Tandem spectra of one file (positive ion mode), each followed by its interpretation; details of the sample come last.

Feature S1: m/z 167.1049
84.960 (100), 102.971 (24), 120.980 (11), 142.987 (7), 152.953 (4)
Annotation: Likely inorganic or metal-containing ion. RT = 2.6 min

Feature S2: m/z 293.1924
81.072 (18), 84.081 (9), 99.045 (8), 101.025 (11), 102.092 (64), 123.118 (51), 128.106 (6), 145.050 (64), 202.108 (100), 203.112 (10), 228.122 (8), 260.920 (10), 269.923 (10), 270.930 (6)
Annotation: By mass alone: 123.118 C9H15+, 84.081 C5H10N+. RT = 2.6 min

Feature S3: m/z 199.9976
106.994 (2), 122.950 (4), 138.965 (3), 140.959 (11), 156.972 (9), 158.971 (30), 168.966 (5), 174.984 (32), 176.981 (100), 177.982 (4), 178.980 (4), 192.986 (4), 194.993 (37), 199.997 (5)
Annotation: Likely inorganic or metal-containing ion. RT = 2.7 min

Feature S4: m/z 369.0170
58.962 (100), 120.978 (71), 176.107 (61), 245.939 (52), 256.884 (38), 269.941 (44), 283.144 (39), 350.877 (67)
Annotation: Likely inorganic or metal-containing ion. RT = 2.7 min

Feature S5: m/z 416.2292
84.080 (4), 101.023 (2), 102.093 (5, C5H12NO+), 115.039 (3), 123.118 (19, C9H15+), 145.051 (29, C6H9O4+), 146.056 (3), 162.078 (5), 202.109 (100, C9H16NO4+), 203.112 (14), 228.125 (9), 368.877 (3), 372.883 (5), 416.228 (16, C20H34NO8+ precursor)
Annotation: C20H34NO8+; most likely C20H33NO8 as [M+H]+. No structure assigned. This scan alone may not settle the call. RT = 3.0 min

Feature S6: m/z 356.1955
86.095 (1), 129.104 (1), 164.106 (4, C8H15NNaO+ (C10H12N2O2 lost)), 244.118 (2), 248.943 (2), 271.144 (35, C14H20N2NaO2+ (C4H7NO lost)), 271.927 (2), 272.144 (4), 329.897 (2), 356.196 (100, C18H27N3NaO3+ precursor)
Annotation: C18H27N3NaO3+; most likely C18H27N3O3 as [M+Na]+. No structure assigned. Another ion of the same compound would help confirm this. RT = 3.0 min

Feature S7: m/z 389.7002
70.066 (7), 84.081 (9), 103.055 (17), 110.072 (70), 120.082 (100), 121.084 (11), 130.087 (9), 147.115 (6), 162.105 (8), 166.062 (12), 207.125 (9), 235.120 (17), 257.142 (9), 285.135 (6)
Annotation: By mass alone: 130.087 C6H12NO2+, 120.082 C8H10N+, 110.072 C5H8N3+, 103.055 C8H7+, 84.081 C5H10N+, 70.066 C4H8N+. Possible markers: 120.082 (phenylalanine immonium), 110.072 (histidine immonium). RT = 3.0 min

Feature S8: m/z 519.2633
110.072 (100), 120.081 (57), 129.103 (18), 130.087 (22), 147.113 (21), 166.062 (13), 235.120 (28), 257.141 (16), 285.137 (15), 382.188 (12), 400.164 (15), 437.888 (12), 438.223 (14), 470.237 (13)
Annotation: By mass alone: 147.113 C6H15N2O2+, 130.087 C6H12NO2+, 129.103 C6H13N2O+, 120.081 C8H10N+, 110.072 C5H8N3+. Possible markers: 120.081 (phenylalanine immonium), 110.072 (histidine immonium). RT = 3.0 min

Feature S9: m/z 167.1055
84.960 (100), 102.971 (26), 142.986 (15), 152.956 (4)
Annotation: Likely inorganic or metal-containing ion. RT = 3.1 min

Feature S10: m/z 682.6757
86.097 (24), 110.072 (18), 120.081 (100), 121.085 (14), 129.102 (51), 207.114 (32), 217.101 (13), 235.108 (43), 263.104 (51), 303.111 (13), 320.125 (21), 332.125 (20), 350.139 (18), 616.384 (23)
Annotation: By mass alone: 120.081 C8H10N+, 86.097 C5H12N+. Possible markers: 120.081 (phenylalanine immonium), 86.097 (leucine or isoleucine immonium). RT = 3.7 min

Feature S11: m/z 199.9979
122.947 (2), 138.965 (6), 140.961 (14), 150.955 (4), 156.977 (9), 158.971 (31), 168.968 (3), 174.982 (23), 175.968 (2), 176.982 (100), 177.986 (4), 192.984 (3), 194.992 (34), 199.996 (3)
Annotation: Likely inorganic or metal-containing ion. RT = 3.7 min

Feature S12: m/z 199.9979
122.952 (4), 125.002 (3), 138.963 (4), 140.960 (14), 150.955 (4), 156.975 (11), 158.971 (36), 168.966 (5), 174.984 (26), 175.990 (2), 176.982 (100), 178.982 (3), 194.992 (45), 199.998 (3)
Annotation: Likely inorganic or metal-containing ion. RT = 3.8 min

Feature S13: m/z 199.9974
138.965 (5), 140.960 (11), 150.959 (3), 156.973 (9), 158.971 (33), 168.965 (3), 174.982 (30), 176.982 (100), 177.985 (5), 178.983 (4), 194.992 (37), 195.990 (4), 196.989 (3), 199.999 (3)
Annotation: Likely inorganic or metal-containing ion. RT = 3.9 min

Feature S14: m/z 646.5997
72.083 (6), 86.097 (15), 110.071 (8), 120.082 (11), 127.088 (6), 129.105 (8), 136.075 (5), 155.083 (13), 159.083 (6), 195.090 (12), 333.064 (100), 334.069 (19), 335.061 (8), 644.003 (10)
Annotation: By mass alone: 127.088 C6H11N2O+, 120.082 C8H10N+, 86.097 C5H12N+. Possible markers: 86.097 (leucine or isoleucine immonium). RT = 3.9 min

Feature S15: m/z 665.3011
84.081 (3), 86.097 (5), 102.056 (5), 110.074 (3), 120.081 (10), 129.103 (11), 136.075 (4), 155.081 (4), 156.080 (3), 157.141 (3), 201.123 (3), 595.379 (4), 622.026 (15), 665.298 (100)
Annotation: By mass alone: 129.103 C6H13N2O+, 120.081 C8H10N+, 86.097 C5H12N+, 84.081 C5H10N+. Possible markers: 120.081 (phenylalanine immonium), 86.097 (leucine or isoleucine immonium), 84.081 (lysine or pipecolate immonium). RT = 4.0 min

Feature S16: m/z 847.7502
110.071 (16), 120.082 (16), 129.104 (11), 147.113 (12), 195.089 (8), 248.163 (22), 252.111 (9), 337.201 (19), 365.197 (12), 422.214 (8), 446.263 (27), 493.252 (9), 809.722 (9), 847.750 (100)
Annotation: By mass alone: 147.113 C6H15N2O2+, 110.071 C5H8N3+. Possible markers: 110.071 (histidine immonium). RT = 4.0 min

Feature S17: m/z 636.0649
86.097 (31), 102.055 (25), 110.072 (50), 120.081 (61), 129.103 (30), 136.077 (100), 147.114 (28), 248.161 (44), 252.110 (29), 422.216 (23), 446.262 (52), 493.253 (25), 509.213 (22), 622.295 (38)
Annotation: By mass alone: 136.077 C8H10NO+, 129.103 C6H13N2O+, 120.081 C8H10N+, 110.072 C5H8N3+, 102.055 C4H8NO2+, 86.097 C5H12N+. Possible markers: 136.077 (tyrosine immonium), 120.081 (phenylalanine immonium), 110.072 (histidine immonium). RT = 4.0 min

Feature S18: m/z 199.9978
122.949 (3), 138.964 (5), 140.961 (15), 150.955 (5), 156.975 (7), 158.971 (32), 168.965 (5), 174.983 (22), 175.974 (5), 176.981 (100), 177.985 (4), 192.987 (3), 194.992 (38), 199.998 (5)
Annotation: Likely inorganic or metal-containing ion. RT = 4.2 min

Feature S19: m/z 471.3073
81.070 (10, C6H9+), 84.082 (7, C5H10N+), 102.091 (100, C5H12NO+), 103.093 (7), 123.116 (22), 124.119 (3), 128.108 (6, C7H14NO+), 184.170 (6, C11H22NO+), 302.195 (4), 432.845 (3), 469.189 (4), 471.306 (37, C24H43N2O7+ precursor)
Annotation: C24H43N2O7+; most likely C24H42N2O7 as [M+H]+. No structure assigned. RT = 4.7 min

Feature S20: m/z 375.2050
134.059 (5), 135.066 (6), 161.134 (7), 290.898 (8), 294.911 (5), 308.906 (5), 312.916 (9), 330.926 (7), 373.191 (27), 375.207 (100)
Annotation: Composition C22H28N2NaO2+; not identified further. Another ion of the same compound would help confirm this. RT = 4.7 min

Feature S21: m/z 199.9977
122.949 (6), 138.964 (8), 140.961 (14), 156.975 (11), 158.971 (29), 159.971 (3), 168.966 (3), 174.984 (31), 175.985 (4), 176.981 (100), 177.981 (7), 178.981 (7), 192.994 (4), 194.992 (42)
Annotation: Likely inorganic or metal-containing ion. RT = 4.8 min

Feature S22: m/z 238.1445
109.066 (6), 136.113 (21, C9H14N+ (C4H6O3 lost)), 137.097 (7, C9H13O+ (C4H7NO2 lost)), 148.076 (13, C9H10NO+ (C4H10O2 lost)), 150.126 (5), 178.124 (100, C11H16NO+ (C2H4O2 lost)), 179.126 (8), 238.145 (10, C13H20NO3+ precursor)
Annotation: C13H20NO3+; most likely C13H19NO3 as [M+H]+. No structure assigned. RT = 4.9 min

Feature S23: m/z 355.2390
98.061 (33, C5H8NO+), 112.076 (8, C6H10NO+), 119.088 (7), 124.077 (98, C7H10NO+), 129.071 (10, C10H9+), 143.087 (9), 145.104 (9), 157.101 (26, C12H13+ (C10H18N2O2 lost)), 159.117 (91, C12H15+ (C10H16N2O2 lost)), 185.134 (100, C14H17+ (C8H14N2O2 lost)), 186.137 (13), 209.128 (7), 270.188 (18), 355.242 (13, C22H31N2O2+ precursor)
Annotation: Best ion formula, uncertain: C22H31N2O2+. RT = 5.1 min

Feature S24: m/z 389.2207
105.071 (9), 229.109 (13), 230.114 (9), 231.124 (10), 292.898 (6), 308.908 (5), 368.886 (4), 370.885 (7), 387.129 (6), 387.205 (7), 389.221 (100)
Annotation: Best ion formula, uncertain: C21H25N8+. This scan alone may not settle the call. RT = 5.3 min

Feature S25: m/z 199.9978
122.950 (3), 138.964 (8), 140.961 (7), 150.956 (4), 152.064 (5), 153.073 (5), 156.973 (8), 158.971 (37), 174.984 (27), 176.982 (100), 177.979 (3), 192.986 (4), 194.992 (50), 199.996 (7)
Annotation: Likely inorganic or metal-containing ion. RT = 5.3 min

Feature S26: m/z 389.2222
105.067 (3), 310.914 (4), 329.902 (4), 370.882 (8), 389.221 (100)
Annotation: Best ion formula, uncertain: C23H30N2NaO2+. This scan alone may not settle the call. RT = 5.3 min

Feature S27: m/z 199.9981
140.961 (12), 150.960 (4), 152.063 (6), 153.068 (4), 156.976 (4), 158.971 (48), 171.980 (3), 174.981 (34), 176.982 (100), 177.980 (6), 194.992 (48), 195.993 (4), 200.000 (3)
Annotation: Likely inorganic or metal-containing ion. RT = 5.4 min

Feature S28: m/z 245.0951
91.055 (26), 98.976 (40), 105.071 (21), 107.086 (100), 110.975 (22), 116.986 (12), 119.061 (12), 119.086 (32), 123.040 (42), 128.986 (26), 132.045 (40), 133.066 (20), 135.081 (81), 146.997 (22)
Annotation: By mass alone: 119.086 C9H11+, 107.086 C8H11+, 105.071 C8H9+, 91.055 C7H7+. Possible markers: 91.055 (benzyl or tropylium). RT = 5.7 min

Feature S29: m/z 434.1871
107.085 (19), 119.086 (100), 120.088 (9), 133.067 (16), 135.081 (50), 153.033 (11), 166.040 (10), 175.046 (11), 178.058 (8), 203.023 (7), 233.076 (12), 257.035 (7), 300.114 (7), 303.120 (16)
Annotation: By mass alone: 135.081 C9H11O+, 119.086 C9H11+. RT = 5.7 min

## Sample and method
Organism: Mus musculus
Instrument: impact
Preparation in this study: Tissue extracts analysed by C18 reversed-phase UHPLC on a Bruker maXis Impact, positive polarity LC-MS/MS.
Treatment: Trichomonas colonization
Material: cervix
Method: C18 RP-UHPLC positive maXis Impact
